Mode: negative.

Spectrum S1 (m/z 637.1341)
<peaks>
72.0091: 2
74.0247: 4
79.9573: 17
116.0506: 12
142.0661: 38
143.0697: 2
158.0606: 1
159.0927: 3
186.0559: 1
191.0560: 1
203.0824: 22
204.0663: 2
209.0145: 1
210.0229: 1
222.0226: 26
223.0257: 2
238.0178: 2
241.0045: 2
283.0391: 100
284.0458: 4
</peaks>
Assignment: By mass alone: 142.0661 C10H8N-, 116.0506 C8H6N-. CE 27.5.

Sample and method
Species named by the depositors: Coffea arabica
Instrument: Q Exactive
Study: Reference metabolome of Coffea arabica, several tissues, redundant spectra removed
